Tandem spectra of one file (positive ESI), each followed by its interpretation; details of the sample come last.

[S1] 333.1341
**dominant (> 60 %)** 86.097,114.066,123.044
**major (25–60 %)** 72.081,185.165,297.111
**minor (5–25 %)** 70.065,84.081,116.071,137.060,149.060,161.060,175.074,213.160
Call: Fragments with one fitting formula: 116.071 C5H10NO2+, 86.097 C5H12N+, 84.081 C5H10N+, 72.081 C4H10N+, 70.065 C4H8N+. Possible markers: 86.097 (leucine or isoleucine immonium), 84.081 (lysine or pipecolate immonium), 70.065 (proline immonium). Tentative formulas, best first: C19H17N4O2+ 0.35. It comes off at 0.9 min.

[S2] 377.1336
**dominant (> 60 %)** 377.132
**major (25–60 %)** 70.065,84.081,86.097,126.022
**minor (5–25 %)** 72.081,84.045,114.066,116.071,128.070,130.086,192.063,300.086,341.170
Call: Best ion formula, uncertain: C16H22N2NaO7+. Another ion of the same compound would help confirm this. It comes off at 0.9 min.
Peaks: m/z 377.132 C16H22N2NaO7+ (precursor); m/z 192.063 C8H11NNaO3+; m/z 130.086 C6H12NO2+; m/z 128.070 C6H10NO2+; m/z 116.071 C5H10NO2+; m/z 86.097 C5H12N+; m/z 84.081 C5H10N+; m/z 84.045 C4H6NO+; m/z 72.081 C4H10N+; m/z 70.065 C4H8N+

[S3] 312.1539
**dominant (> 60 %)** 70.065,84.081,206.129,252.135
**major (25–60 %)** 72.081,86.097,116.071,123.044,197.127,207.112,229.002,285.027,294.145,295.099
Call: Best ion formula, uncertain: C12H23N3NaO5+. Another ion of the same compound would help confirm this. It comes off at 0.9 min.
Peaks: m/z 252.135 C12H18N3O3+ loss of H5NaO2; m/z 207.112 C11H15N2O2+; m/z 206.129 C11H16N3O+; m/z 197.127 C10H17N2O2+; m/z 123.044 C7H7O2+; m/z 116.071 C5H10NO2+; m/z 86.097 C5H12N+; m/z 84.081 C5H10N+; m/z 72.081 C4H10N+; m/z 70.065 C4H8N+

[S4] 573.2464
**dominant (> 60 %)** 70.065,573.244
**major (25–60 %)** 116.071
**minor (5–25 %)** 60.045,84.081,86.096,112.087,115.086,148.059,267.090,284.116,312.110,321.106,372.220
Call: Fragments with one fitting formula: 116.071 C5H10NO2+, 115.086 C5H11N2O+, 86.096 C5H12N+, 84.081 C5H10N+, 70.065 C4H8N+, 60.045 C2H6NO+. Possible markers: 86.096 (leucine or isoleucine immonium), 84.081 (lysine or pipecolate immonium), 70.065 (proline immonium). It comes off at 0.9 min.

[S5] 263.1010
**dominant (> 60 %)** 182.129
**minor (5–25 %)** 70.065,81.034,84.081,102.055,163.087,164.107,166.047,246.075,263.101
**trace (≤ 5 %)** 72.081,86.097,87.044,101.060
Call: Precursor loses NH3 to 246.075. Fragments with one fitting formula: 102.055 C4H8NO2+, 84.081 C5H10N+, 81.034 C5H5O+, 70.065 C4H8N+. It comes off at 0.9 min.

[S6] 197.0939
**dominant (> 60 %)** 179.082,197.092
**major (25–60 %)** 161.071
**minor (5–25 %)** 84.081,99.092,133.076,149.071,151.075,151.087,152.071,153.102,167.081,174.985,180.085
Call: Fragments with one fitting formula: 152.071 C8H10NO2+, 133.076 C8H9N2+, 99.092 C5H11N2+, 84.081 C5H10N+. It comes off at 0.9 min.

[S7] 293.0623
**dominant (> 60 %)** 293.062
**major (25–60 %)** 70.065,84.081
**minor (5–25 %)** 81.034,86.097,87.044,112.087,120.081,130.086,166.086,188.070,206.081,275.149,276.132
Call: Fragments with one fitting formula: 87.044 C4H7O2+, 86.097 C5H12N+, 84.081 C5H10N+, 81.034 C5H5O+, 70.065 C4H8N+. Possible markers: 86.097 (leucine or isoleucine immonium), 84.081 (lysine or pipecolate immonium), 70.065 (proline immonium). It comes off at 0.9 min.

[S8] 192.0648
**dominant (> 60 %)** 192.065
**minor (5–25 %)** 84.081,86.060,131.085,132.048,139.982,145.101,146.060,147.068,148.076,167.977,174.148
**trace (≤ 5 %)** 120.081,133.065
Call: Likely formula C10H9NO3 ([M+H]+, ion C10H10NO3+). It comes off at 0.9 min.

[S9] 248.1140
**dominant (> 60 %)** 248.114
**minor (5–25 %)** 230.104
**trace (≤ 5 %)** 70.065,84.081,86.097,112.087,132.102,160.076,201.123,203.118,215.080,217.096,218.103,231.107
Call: Best ion formula, uncertain: C10H18NO6+. This scan alone may not settle the call. It comes off at 0.9 min.
Peaks: m/z 248.114 C10H18NO6+ (precursor); m/z 230.104 C10H16NO5+ loss of H2O; m/z 218.103 C9H16NO5+ loss of CH2O; m/z 215.080 C9H13NO5+•; m/z 132.102 C6H14NO2+; m/z 86.097 C5H12N+; m/z 84.081 C5H10N+; m/z 70.065 C4H8N+

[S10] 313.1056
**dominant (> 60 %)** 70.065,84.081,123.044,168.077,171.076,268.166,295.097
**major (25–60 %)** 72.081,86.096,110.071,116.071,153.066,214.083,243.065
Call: Precursor loses H2O to 295.097. Fragments with one fitting formula: 171.076 C7H11N2O3+, 116.071 C5H10NO2+, 110.071 C5H8N3+, 86.096 C5H12N+, 84.081 C5H10N+, 72.081 C4H10N+, 70.065 C4H8N+. Possible markers: 110.071 (histidine immonium), 86.096 (leucine or isoleucine immonium), 84.081 (lysine or pipecolate immonium). Tentative formulas, best first: C13H18ClN4O3+ 0.12. It comes off at 0.9 min.

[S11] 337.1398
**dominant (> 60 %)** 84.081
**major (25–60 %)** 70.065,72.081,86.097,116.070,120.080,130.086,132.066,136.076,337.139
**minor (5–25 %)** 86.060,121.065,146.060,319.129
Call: Best ion formula, uncertain: C16H21N2O6+. Another ion of the same compound would help confirm this. It comes off at 0.9 min.
Peaks: m/z 337.139 C16H21N2O6+ (precursor); m/z 319.129 C16H19N2O5+ loss of H2O; m/z 146.060 C9H8NO+; m/z 136.076 C8H10NO+; m/z 132.066 C5H10NO3+; m/z 130.086 C6H12NO2+; m/z 121.065 C8H9O+; m/z 120.080 C8H10N+; m/z 116.070 C5H10NO2+; m/z 86.097 C5H12N+; m/z 86.060 C4H8NO+; m/z 84.081 C5H10N+; m/z 72.081 C4H10N+; m/z 70.065 C4H8N+

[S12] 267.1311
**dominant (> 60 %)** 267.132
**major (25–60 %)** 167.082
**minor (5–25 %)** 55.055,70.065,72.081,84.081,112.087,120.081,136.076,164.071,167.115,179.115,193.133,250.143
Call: Best ion formula, uncertain: C11H20N2NaO4+. It comes off at 0.9 min.
Peaks: m/z 267.132 C11H20N2NaO4+ (precursor); m/z 193.133 C11H17N2O+ loss of H3NaO3; m/z 179.115 C8H16N2NaO+ loss of C3H4O3; m/z 167.115 C7H16N2NaO+; m/z 167.082 C8H11N2O2+; m/z 164.071 C9H10NO2+; m/z 136.076 C8H10NO+; m/z 120.081 C8H10N+; m/z 84.081 C5H10N+; m/z 72.081 C4H10N+; m/z 70.065 C4H8N+; m/z 55.055 C4H7+

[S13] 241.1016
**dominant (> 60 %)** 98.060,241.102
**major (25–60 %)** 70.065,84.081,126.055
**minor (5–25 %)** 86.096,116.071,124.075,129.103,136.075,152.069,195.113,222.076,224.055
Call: Fragments with one fitting formula: 129.103 C6H13N2O+, 116.071 C5H10NO2+, 86.096 C5H12N+, 84.081 C5H10N+, 70.065 C4H8N+. Possible markers: 86.096 (leucine or isoleucine immonium), 84.081 (lysine or pipecolate immonium), 70.065 (proline immonium). It comes off at 0.9 min.

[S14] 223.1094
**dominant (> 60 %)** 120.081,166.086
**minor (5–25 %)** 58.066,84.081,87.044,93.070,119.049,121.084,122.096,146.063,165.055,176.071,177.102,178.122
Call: Fragments with one fitting formula: 122.096 C8H12N+, 120.081 C8H10N+, 93.070 C7H9+, 87.044 C4H7O2+, 84.081 C5H10N+, 58.066 C3H8N+. Possible markers: 120.081 (phenylalanine immonium). It comes off at 0.9 min.

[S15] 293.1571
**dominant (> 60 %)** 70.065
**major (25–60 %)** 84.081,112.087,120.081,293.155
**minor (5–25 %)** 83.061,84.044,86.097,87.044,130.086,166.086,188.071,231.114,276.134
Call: Fragments with one fitting formula: 130.086 C6H12NO2+, 120.081 C8H10N+, 87.044 C4H7O2+, 86.097 C5H12N+, 84.081 C5H10N+, 84.044 C4H6NO+, 83.061 C4H7N2+, 70.065 C4H8N+. Possible markers: 120.081 (phenylalanine immonium), 84.081 (lysine or pipecolate immonium), 70.065 (proline immonium). Tentative formulas, best first: C12H22N4NaO3+ 0.23. It comes off at 0.9 min.

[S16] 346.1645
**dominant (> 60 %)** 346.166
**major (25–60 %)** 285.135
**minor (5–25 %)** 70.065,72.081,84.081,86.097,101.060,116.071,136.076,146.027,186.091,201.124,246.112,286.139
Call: Tentative formulas, best first: C19H24NO5+ 0.73. Assuming C19H24NO5+: main product ions: 246.112 C14H16NO3+, 186.091 C12H12NO+, 136.076 C8H10NO+, 116.071 C5H10NO2+, 101.060 C5H9O2+, 86.097 C5H12N+, 84.081 C5H10N+, 72.081 C4H10N+, 70.065 C4H8N+. It comes off at 1.0 min.

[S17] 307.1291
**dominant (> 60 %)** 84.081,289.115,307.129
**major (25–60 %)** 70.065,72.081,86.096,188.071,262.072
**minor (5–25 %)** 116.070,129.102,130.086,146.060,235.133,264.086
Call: Tentatively CC(O)C(NC(Cc1c[nH]c2ccccc12)C(=O)O)C(=O)O or a related isomer (C15H18N2O5, [M+H]+). Class: Carboxylic acids and derivatives. It comes off at 1.0 min.
Peaks: m/z 307.129 C15H19N2O5+ (precursor); m/z 264.086 C13H14NO5+ loss of C2H5N; m/z 262.072 C13H12NO5+ loss of C2H7N; m/z 235.133 C14H19O3+ loss of CN2O2; m/z 188.071 C11H10NO2+; m/z 146.060 C9H8NO+; m/z 130.086 C6H12NO2+; m/z 129.102 C6H13N2O+; m/z 116.070 C5H10NO2+; m/z 86.096 C5H12N+; m/z 84.081 C5H10N+; m/z 72.081 C4H10N+; m/z 70.065 C4H8N+
Structure candidates for C15H18N2O5 [M+H]+, most likely first: CC(O)C(NC(Cc1c[nH]c2ccccc12)C(=O)O)C(=O)O, p=0.37; other, p=0.63

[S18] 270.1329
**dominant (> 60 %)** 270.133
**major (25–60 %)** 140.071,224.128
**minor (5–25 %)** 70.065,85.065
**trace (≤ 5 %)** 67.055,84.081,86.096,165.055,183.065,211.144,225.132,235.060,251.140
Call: Likely formula C13H19NO5 ([M+H]+, ion C13H20NO5+). This scan alone may not settle the call. It comes off at 1.0 min.
Peaks: m/z 270.133 C13H20NO5+ (precursor); m/z 224.128 C12H18NO3+ loss of CH2O2; m/z 183.065 C9H11O4+ loss of C4H9NO; m/z 165.055 C9H9O3+; m/z 140.071 C7H10NO2+; m/z 86.096 C5H12N+; m/z 85.065 C5H9O+; m/z 84.081 C5H10N+; m/z 70.065 C4H8N+; m/z 67.055 C5H7+

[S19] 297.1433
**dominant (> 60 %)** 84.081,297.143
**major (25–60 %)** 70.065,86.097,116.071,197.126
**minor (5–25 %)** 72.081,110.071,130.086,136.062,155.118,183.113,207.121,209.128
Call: Likely formula C14H20N2O5 ([M+H]+, ion C14H21N2O5+). Class: Carboxylic acids and derivatives. This scan alone may not settle the call. It comes off at 1.0 min.
Peaks: m/z 297.143 C14H21N2O5+ (precursor); m/z 209.128 C11H17N2O2+ loss of C3H4O3; m/z 183.113 C9H15N2O2+; m/z 155.118 C8H15N2O+; m/z 130.086 C6H12NO2+; m/z 116.071 C5H10NO2+; m/z 86.097 C5H12N+; m/z 84.081 C5H10N+; m/z 72.081 C4H10N+; m/z 70.065 C4H8N+
Structure candidates, most likely first: CC(=O)NC(CCCCn1cc(O)c(=O)cc1C)C(=O)O as [M+H]+ (in silico), p=0.05; CC(=O)NC(CCCCn1ccc(=O)c(O)c1C)C(=O)O as [M+H]+ (in silico), p=0.03; CC(=O)NC(CCCC[n+]1cc(O)cc(CO)c1)C(=O)O as [M]+, p=0.03; other, p=0.89

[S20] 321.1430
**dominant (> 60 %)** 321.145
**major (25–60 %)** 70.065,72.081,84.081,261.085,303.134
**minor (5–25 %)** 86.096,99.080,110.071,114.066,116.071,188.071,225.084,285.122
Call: Best ion formula, uncertain: C16H21N2O5+. This spectrum alone may not be enough to confirm it. It comes off at 1.0 min.
Peaks: m/z 321.145 C16H21N2O5+ (precursor); m/z 303.134 C16H19N2O4+ loss of H2O; m/z 285.122 C16H17N2O3+ loss of 2 H2O; m/z 188.071 C11H10NO2+; m/z 116.071 C5H10NO2+; m/z 99.080 C6H11O+; m/z 86.096 C5H12N+; m/z 84.081 C5H10N+; m/z 72.081 C4H10N+; m/z 70.065 C4H8N+

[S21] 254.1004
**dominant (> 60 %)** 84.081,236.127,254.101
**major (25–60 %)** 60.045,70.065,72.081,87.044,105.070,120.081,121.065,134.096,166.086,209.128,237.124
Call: Likely formula C12H15NO5 ([M+H]+, ion C12H16NO5+). This scan alone may not settle the call. It comes off at 1.0 min.
Peaks: m/z 254.101 C12H16NO5+ (precursor); m/z 166.086 C9H12NO2+ loss of C3H4O3; m/z 134.096 C9H12N+; m/z 121.065 C8H9O+; m/z 120.081 C8H10N+; m/z 105.070 C8H9+; m/z 87.044 C4H7O2+; m/z 84.081 C5H10N+; m/z 72.081 C4H10N+; m/z 70.065 C4H8N+; m/z 60.045 C2H6NO+
Structure candidates for C12H15NO5 [M+H]+, most likely first: O=C(CCc1ccc(O)cc1)NC(CO)C(=O)O (in silico), p=0.10; N-Lactoyl-tyrosine (N-Lac-Tyr), CC(O)C(=O)NC(Cc1ccc(O)cc1)C(=O)O, p=0.03; O=C(CCc1ccccc1O)NC(CO)C(=O)O, p=0.03; other, p=0.84

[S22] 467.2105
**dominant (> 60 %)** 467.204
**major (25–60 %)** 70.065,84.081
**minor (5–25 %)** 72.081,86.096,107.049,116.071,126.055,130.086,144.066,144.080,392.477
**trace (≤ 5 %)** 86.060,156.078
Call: Fragments with one fitting formula: 144.080 C10H10N+, 144.066 C6H10NO3+, 116.071 C5H10NO2+, 107.049 C7H7O+, 86.096 C5H12N+, 86.060 C4H8NO+, 84.081 C5H10N+, 72.081 C4H10N+, 70.065 C4H8N+. Possible markers: 86.096 (leucine or isoleucine immonium), 84.081 (lysine or pipecolate immonium), 70.065 (proline immonium). Tentative formulas, best first: C25H31N4O3S+ 0.12. It comes off at 1.0 min.

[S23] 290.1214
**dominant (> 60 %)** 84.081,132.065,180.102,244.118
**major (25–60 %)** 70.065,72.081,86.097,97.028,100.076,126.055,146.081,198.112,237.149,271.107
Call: Best ion formula, uncertain: C12H20NO7+. This scan alone may not settle the call. It comes off at 1.0 min.
Peaks: m/z 244.118 C11H18NO5+ loss of CH2O2; m/z 198.112 C10H16NO3+ loss of C2H4O4; m/z 180.102 C10H14NO2+; m/z 146.081 C6H12NO3+; m/z 132.065 C5H10NO3+; m/z 126.055 C6H8NO2+; m/z 100.076 C5H10NO+; m/z 97.028 C5H5O2+; m/z 86.097 C5H12N+; m/z 84.081 C5H10N+; m/z 72.081 C4H10N+; m/z 70.065 C4H8N+

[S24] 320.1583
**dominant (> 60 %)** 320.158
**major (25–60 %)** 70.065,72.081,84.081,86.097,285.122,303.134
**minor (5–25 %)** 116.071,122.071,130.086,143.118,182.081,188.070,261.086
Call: Precursor loses H2O + NH3 to 285.122, C3H9N to 261.086. Tentative formulas, best first: C16H22N3O4+ 0.67. Assuming C16H22N3O4+: assigned ions: 303.134 C16H19N2O4+, 285.122 C16H17N2O3+, 261.086 C13H13N2O4+, 188.070 C11H10NO2+, 182.081 C9H12NO3+, 143.118 C7H15N2O+, 130.086 C6H12NO2+, 122.071 C6H8N3+, 116.071 C5H10NO2+, 86.097 C5H12N+, 84.081 C5H10N+, 72.081 C4H10N+, 70.065 C4H8N+. It comes off at 1.0 min.

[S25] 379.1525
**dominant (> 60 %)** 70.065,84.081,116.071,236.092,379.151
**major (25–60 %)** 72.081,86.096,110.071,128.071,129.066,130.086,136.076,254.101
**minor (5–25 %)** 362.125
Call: Best ion formula, uncertain: C18H24ClN4O3+. It comes off at 1.0 min.
Peaks: m/z 379.151 C18H24ClN4O3+ (precursor); m/z 362.125 C18H21ClN3O3+ loss of NH3; m/z 136.076 C8H10NO+; m/z 130.086 C6H12NO2+; m/z 129.066 C5H9N2O2+; m/z 128.071 C6H10NO2+; m/z 116.071 C5H10NO2+; m/z 110.071 C5H8N3+; m/z 86.096 C5H12N+; m/z 84.081 C5H10N+; m/z 72.081 C4H10N+; m/z 70.065 C4H8N+

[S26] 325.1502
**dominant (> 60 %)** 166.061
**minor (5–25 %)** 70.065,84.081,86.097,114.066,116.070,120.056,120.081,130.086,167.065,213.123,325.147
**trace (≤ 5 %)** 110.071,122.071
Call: Best ion formula, uncertain: C14H21N4O5+. Class: Carboxylic acids and derivatives. It comes off at 1.0 min.
Peaks: m/z 325.147 C14H21N4O5+ (precursor); m/z 213.123 C10H17N2O3+; m/z 166.061 C7H8N3O2+; m/z 130.086 C6H12NO2+; m/z 122.071 C6H8N3+; m/z 120.081 C8H10N+; m/z 120.056 C6H6N3+; m/z 116.070 C5H10NO2+; m/z 114.066 C4H8N3O+; m/z 110.071 C5H8N3+; m/z 86.097 C5H12N+; m/z 84.081 C5H10N+; m/z 70.065 C4H8N+

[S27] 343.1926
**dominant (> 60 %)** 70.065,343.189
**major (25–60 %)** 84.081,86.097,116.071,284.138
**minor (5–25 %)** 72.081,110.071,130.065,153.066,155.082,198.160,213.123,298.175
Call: Fragments with one fitting formula: 130.065 C9H8N+, 116.071 C5H10NO2+, 86.097 C5H12N+, 84.081 C5H10N+, 72.081 C4H10N+, 70.065 C4H8N+. Possible markers: 130.065 (indole methylene), 86.097 (leucine or isoleucine immonium), 84.081 (lysine or pipecolate immonium). It comes off at 1.0 min.

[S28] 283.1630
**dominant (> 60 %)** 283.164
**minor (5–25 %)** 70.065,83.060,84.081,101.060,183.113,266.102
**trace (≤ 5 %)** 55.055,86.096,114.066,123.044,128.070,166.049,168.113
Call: Fragments with one fitting formula: 86.096 C5H12N+, 84.081 C5H10N+, 83.060 C4H7N2+, 70.065 C4H8N+, 55.055 C4H7+. Possible markers: 86.096 (leucine or isoleucine immonium), 84.081 (lysine or pipecolate immonium), 70.065 (proline immonium). It comes off at 1.1 min.

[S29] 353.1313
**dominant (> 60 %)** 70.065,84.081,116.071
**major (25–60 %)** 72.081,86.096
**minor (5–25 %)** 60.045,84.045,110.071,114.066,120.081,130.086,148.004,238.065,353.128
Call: Fragments with one fitting formula: 120.081 C8H10N+, 116.071 C5H10NO2+, 114.066 C4H8N3O+, 86.096 C5H12N+, 84.081 C5H10N+, 84.045 C4H6NO+, 72.081 C4H10N+, 70.065 C4H8N+, 60.045 C2H6NO+. Possible markers: 86.096 (leucine or isoleucine immonium), 84.081 (lysine or pipecolate immonium), 84.045 (glutamate or glutamine fragment). Tentative formulas, best first: C11H21N4O9+ 0.09. It comes off at 1.1 min.

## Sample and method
Species: Mus musculus
MS platform: Q Exactive
Study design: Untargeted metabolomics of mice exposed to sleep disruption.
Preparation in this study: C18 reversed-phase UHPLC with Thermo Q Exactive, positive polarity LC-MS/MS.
Sample metadata: strain: C57BL/6N; treatment: sleep disruption (group not specified); method: C18 reversed-phase UHPLC, positive mode, Q Exactive
Study: ONR MouseStudy
